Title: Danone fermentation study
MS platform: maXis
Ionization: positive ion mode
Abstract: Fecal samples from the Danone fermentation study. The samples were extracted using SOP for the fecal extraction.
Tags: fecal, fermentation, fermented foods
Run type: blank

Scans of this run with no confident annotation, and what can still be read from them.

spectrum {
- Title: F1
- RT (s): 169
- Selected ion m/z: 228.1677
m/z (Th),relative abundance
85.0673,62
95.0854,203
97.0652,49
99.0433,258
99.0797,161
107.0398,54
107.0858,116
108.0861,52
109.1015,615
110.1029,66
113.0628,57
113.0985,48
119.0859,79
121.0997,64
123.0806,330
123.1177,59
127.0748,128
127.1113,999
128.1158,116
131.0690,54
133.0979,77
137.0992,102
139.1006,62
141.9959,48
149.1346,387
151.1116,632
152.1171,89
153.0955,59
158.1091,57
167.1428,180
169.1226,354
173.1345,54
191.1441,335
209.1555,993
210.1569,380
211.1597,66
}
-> Ion C13H23O3+, likely [M+H]+ of C13H22O3; structure open. The selected precursor is its M+1 isotope peak. Confidence 0.90.

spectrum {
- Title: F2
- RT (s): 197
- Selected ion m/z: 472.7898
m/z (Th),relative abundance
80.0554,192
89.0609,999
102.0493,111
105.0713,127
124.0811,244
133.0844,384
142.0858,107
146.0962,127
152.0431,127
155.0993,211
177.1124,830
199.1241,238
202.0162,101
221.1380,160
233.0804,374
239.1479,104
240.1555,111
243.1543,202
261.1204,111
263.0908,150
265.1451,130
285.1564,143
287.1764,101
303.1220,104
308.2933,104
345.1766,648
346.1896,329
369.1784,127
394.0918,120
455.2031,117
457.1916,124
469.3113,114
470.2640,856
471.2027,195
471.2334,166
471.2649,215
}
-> Fragments with one fitting formula: 146.0962 C10H12N+, 105.0713 C8H9+, 89.0609 C4H9O2+. Possible markers: 89.0609 (polyethylene glycol unit). No confident formula. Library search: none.

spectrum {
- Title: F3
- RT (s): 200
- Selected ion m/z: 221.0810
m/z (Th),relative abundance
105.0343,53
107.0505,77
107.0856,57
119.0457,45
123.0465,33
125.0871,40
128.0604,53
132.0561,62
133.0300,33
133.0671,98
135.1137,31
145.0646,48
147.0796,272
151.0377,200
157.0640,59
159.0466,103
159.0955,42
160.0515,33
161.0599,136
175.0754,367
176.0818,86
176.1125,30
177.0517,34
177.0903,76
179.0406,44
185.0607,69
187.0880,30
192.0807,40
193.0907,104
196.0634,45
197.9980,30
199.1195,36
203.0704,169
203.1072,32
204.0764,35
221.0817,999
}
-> Best ion formula, uncertain: C12H13O4+. The call may need more than this one scan.

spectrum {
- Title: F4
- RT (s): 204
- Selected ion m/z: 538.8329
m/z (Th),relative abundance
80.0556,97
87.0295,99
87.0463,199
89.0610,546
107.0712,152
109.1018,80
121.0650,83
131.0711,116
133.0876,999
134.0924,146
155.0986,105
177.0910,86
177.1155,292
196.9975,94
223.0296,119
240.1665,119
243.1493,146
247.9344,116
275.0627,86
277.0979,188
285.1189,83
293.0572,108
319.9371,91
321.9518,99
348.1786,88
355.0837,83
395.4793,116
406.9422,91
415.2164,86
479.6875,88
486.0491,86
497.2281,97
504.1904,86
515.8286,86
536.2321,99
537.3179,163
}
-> Fragments with one fitting formula: 131.0711 C6H11O3+, 109.1018 C8H13+, 107.0712 C4H11O3+, 89.0610 C4H9O2+. Possible markers: 89.0610 (polyethylene glycol unit). No confident formula. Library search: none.

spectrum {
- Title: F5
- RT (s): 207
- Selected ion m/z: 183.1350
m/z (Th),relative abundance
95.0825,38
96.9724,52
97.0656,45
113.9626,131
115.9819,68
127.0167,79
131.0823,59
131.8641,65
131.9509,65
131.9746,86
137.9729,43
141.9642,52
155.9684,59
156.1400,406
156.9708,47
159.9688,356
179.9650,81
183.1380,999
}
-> No confident formula. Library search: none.

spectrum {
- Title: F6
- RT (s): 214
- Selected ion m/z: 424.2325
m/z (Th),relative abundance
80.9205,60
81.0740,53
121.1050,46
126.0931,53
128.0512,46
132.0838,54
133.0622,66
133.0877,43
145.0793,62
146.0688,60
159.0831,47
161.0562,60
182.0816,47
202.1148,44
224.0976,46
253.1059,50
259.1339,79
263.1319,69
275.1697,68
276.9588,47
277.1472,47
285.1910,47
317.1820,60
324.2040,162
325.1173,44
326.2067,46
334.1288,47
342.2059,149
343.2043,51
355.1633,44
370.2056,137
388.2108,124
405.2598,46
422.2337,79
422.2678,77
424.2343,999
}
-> Best ion formula, uncertain: C22H34NO7+.

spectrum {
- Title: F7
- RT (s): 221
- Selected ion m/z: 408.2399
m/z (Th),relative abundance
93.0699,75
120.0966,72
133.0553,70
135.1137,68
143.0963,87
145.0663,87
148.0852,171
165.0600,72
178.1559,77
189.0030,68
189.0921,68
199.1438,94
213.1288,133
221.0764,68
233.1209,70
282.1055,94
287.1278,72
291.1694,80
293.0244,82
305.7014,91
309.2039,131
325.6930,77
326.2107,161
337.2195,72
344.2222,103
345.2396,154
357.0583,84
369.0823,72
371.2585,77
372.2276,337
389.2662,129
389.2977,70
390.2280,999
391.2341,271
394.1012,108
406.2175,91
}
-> Fragments with one fitting formula: 93.0699 C7H9+. No confident formula. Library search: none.

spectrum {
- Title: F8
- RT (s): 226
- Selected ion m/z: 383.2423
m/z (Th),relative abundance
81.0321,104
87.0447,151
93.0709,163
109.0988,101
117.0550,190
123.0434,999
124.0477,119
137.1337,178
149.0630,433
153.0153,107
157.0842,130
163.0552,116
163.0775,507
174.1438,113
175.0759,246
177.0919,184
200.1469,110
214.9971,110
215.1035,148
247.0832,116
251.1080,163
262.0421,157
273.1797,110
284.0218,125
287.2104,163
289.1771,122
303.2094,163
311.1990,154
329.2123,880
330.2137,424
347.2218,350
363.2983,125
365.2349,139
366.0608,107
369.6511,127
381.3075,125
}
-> Best ion formula, uncertain: C21H35O6+.

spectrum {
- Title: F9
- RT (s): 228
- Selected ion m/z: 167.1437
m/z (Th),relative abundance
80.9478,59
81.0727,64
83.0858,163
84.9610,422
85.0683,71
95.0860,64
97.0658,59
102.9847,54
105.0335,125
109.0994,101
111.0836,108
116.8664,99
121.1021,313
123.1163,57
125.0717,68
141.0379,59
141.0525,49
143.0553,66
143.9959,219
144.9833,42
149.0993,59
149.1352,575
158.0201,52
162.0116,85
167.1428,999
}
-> Ion C11H19O+, likely [M+H]+ of C11H18O; structure open.

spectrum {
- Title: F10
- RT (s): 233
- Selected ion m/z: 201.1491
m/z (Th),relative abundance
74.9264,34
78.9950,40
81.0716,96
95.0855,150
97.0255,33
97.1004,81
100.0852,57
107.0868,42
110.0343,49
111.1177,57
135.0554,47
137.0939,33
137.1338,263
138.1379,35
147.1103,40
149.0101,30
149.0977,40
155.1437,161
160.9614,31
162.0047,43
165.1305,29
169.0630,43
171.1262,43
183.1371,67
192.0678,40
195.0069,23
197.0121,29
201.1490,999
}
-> Ion C11H21O3+, likely [M+H]+ of C11H20O3; structure open.

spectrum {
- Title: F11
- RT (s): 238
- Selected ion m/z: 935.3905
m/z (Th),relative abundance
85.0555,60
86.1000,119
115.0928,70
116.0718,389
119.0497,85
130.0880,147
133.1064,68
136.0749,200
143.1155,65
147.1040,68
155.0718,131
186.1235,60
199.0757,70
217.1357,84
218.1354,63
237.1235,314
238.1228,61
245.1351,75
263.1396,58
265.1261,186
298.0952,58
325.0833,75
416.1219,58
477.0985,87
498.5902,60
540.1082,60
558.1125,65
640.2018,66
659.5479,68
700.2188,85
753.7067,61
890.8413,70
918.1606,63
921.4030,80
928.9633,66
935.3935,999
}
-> Fragments with one fitting formula: 155.0718 C8H11O3+, 116.0718 C5H10NO2+. No confident formula. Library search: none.

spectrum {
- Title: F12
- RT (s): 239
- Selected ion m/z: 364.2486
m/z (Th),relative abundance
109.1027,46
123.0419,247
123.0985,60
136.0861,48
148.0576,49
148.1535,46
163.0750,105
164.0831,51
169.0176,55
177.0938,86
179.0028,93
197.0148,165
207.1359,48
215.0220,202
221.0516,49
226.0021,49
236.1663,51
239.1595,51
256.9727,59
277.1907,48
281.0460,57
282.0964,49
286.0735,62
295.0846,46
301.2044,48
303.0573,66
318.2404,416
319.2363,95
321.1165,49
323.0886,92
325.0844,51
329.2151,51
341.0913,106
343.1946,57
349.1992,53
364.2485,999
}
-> Best ion formula, uncertain: C21H34NO4+.

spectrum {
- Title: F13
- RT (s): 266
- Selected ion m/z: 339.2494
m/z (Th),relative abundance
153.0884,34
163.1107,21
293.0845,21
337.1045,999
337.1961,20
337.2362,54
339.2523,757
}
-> Best ion formula, uncertain: C18H36NaO4+.

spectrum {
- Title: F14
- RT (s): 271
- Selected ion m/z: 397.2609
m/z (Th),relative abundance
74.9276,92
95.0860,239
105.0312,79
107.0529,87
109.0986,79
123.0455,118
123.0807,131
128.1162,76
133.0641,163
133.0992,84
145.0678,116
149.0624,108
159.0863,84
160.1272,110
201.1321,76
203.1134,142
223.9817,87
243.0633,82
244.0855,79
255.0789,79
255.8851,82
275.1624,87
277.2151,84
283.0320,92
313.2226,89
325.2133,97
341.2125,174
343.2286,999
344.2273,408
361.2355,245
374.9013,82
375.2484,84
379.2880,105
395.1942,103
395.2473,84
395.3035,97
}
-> Fragments with one fitting formula: 123.0455 C7H7O2+, 95.0860 C7H11+. No confident formula. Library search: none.

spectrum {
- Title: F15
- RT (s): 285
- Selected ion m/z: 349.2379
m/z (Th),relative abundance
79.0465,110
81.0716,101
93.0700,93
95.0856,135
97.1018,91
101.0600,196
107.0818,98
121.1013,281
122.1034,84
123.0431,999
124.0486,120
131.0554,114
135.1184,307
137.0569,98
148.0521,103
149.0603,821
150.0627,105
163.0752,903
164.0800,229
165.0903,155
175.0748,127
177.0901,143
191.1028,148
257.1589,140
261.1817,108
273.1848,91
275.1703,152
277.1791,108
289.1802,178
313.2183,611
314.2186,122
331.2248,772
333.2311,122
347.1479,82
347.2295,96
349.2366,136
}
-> Best ion formula, uncertain: C21H33O4+. The call may need more than this one scan.

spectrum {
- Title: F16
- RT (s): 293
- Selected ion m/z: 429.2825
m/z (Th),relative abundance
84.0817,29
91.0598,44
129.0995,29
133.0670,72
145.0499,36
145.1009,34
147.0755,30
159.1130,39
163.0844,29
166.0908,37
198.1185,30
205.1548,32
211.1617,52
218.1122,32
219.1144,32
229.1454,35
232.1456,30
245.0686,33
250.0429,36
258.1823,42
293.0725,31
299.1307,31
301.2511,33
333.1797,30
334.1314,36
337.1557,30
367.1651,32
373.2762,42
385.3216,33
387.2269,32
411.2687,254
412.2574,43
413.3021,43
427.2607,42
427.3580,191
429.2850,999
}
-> Losses from the precursor: NH3 to 412.2574. Fragments with one fitting formula: 145.1009 C11H13+, 84.0817 C5H10N+. No confident formula. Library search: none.
